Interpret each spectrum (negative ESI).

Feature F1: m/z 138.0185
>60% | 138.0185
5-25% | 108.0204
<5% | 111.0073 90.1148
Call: Reads as inorganic or metal-containing ion. This scan alone may not settle the call. Estimated probability 0.78. Elutes at 10.3 min. Energy setting: 21.5.

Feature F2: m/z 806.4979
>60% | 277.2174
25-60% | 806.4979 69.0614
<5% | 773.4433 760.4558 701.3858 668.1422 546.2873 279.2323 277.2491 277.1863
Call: Tentatively the lipid PS 38:6 (C44H74NO10P, [M-H]-). The call may need more than this one scan. Estimated probability 0.58. Elutes at 10.3 min. Energy setting: 21.5.
Peaks:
m/z 277.2174 C18H29O2-
m/z 806.4979 precursor

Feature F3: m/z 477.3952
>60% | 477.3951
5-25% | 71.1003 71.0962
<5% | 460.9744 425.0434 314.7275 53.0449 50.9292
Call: Best ion formula, uncertain: C30H53O4-. Elutes at 10.3 min. Energy setting: 21.5.

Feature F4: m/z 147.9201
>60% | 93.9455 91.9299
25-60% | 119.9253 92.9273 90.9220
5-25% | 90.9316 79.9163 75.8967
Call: Reads as inorganic or metal-containing ion. Estimated probability 0.80. Elutes at 10.3 min. Energy setting: 21.5.

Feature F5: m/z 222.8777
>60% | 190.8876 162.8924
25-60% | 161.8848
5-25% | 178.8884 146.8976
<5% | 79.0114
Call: Reads as inorganic or metal-containing ion. Estimated probability 0.80. Elutes at 10.3 min. Energy setting: 21.5.

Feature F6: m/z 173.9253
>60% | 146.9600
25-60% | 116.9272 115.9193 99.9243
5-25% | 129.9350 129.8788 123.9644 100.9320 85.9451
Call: Reads as inorganic or metal-containing ion. Estimated probability 0.80. Elutes at 10.3 min. Energy setting: 21.5.

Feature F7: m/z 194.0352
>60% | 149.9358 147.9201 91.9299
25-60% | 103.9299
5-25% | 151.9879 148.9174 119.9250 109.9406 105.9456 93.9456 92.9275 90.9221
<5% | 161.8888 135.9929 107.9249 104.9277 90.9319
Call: Reads as inorganic or metal-containing ion. Estimated probability 0.80. The spectrum may be mixed. Elutes at 10.3 min. Energy setting: 21.5.

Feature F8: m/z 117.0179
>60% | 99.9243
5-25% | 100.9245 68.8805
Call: Reads as inorganic or metal-containing ion. Estimated probability 0.80. The spectrum may be mixed. Elutes at 10.3 min. Energy setting: 21.5.

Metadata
Sample origin: Solanum lycopersicum
Mass spectrometer: Thermo Q Exactive Plus Orbitrap
Study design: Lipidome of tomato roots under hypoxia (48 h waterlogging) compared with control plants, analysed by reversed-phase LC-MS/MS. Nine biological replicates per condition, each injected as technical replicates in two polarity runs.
Sample: extract: isopropanol/chloroform/methanol lipid extraction; strain: Moneymaker; method: C30 reversed phase, negative mode; material: roots; treatment: hypoxia (48 h waterlogging)
Title: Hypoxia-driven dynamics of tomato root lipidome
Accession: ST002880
